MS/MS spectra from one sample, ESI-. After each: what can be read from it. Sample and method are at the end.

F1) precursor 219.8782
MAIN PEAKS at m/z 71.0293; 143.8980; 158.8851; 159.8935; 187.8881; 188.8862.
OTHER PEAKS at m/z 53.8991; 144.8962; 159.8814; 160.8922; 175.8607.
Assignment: Likely inorganic or metal-containing ion. (p = 0.80). Observed at 485 s. Energy setting: 21.5.

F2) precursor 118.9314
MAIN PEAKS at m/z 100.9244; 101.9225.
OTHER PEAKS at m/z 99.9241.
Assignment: Likely inorganic or metal-containing ion. (p = 0.80) The spectrum may be mixed. Observed at 488 s. Energy setting: 21.5.

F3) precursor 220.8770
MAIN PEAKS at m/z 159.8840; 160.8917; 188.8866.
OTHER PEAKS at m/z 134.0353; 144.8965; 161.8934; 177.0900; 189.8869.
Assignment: Likely inorganic or metal-containing ion. (p = 0.80). Observed at 485 s. Energy setting: 21.5.

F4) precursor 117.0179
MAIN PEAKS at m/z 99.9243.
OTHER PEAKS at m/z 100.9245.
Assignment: Likely inorganic or metal-containing ion. This scan alone may not settle the call. (p = 0.78) The spectrum may be mixed. Observed at 488 s. Energy setting: 21.5.

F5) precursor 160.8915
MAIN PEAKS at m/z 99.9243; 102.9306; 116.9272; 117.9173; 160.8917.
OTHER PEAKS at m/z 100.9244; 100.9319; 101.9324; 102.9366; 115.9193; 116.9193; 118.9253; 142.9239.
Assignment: Likely inorganic or metal-containing ion. (p = 0.80) The spectrum may be mixed. Observed at 485 s. Energy setting: 21.5.

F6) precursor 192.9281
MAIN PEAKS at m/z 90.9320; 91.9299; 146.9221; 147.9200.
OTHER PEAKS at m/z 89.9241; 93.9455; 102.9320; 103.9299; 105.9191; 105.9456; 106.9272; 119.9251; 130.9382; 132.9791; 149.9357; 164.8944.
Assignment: Likely inorganic or metal-containing ion. (p = 0.80). Observed at 486 s. Energy setting: 21.5.

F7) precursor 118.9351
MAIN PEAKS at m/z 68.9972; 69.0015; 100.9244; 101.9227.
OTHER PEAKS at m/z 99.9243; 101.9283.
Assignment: Likely inorganic or metal-containing ion. This scan alone may not settle the call. (p = 0.78) The spectrum may be mixed. Observed at 488 s. Energy setting: 21.5.

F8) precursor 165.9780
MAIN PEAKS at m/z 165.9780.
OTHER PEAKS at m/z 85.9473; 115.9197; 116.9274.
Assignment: Likely inorganic or metal-containing ion. This scan alone may not settle the call. (p = 0.78). Observed at 483 s. Energy setting: 21.5.

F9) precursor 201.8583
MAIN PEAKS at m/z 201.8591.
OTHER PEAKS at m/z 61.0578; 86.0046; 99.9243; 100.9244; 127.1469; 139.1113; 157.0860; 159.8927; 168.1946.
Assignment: Likely inorganic or metal-containing ion. (p = 0.80). Observed at 489 s. Energy setting: 21.5.

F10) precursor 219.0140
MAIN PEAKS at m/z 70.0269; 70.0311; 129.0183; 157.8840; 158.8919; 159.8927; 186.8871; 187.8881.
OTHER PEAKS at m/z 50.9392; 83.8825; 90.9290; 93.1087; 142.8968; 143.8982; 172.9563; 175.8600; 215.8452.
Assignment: Likely inorganic or metal-containing ion. This scan alone may not settle the call. (p = 0.78). Observed at 486 s. Energy setting: 21.5.

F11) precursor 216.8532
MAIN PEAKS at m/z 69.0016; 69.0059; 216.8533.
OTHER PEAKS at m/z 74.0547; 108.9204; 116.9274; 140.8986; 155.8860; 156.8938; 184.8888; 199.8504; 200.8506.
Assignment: Likely inorganic or metal-containing ion. (p = 0.80). Observed at 486 s. Energy setting: 21.5.

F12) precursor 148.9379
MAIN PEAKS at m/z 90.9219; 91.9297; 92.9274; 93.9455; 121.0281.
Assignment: Likely inorganic or metal-containing ion. (p = 0.80) The spectrum may be mixed. Observed at 490 s. Energy setting: 21.5.

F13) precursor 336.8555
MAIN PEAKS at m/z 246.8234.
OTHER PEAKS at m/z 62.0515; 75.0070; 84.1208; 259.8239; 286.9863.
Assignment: Likely inorganic or metal-containing ion. (p = 0.65). Observed at 485 s. Energy setting: 21.5.

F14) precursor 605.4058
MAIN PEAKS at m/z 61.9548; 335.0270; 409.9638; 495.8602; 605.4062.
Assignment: Best ion formula, uncertain: C35H57O8-. This scan alone may not settle the call. Some main peaks are unassigned, so the spectrum may be mixed. Observed at 486 s. Energy setting: 21.5.

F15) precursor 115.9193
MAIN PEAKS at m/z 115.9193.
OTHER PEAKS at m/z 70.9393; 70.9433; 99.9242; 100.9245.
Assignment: Likely inorganic or metal-containing ion. This scan alone may not settle the call. (p = 0.78). Observed at 489 s. Energy setting: 21.5.

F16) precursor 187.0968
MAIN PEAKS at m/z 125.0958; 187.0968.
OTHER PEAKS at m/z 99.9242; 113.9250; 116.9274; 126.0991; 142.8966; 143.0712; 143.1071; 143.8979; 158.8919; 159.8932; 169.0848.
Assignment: Likely inorganic or metal-containing ion. This scan alone may not settle the call. (p = 0.78). Observed at 484 s. Energy setting: 21.5.

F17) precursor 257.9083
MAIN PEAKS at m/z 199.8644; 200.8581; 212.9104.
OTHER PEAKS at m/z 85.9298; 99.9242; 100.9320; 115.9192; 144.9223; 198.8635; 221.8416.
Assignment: Likely inorganic or metal-containing ion. (p = 0.80). Observed at 486 s. Energy setting: 21.5.

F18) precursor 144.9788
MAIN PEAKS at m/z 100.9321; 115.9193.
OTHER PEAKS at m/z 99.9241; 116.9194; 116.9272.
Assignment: Likely inorganic or metal-containing ion. (p = 0.80) The spectrum may be mixed. Observed at 488 s. Energy setting: 21.5.

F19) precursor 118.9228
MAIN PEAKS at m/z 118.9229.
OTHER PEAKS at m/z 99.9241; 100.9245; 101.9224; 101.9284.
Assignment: Likely inorganic or metal-containing ion. (p = 0.80). Observed at 487 s. Energy setting: 21.5.

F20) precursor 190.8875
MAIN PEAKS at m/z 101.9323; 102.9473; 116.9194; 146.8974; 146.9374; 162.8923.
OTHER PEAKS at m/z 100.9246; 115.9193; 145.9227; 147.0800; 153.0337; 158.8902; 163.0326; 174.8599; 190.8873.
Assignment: Likely inorganic or metal-containing ion. (p = 0.80) The spectrum may be mixed. Observed at 487 s. Energy setting: 21.5.

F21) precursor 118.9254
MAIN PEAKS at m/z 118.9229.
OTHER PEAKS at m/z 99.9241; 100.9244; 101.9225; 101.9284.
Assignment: Likely inorganic or metal-containing ion. (p = 0.80). Observed at 484 s. Energy setting: 21.5.

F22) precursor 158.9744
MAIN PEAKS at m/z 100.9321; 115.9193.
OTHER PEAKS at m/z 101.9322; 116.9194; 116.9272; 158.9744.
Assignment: Likely inorganic or metal-containing ion. (p = 0.80). Observed at 490 s. Energy setting: 21.5.

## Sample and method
Sample origin: Solanum lycopersicum
Instrument: Thermo Q Exactive Plus Orbitrap
Treatment: hypoxia (48 h waterlogging)
Material: roots
Strain: Moneymaker
Extract: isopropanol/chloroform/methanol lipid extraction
Method: C30 reversed phase, negative mode
Run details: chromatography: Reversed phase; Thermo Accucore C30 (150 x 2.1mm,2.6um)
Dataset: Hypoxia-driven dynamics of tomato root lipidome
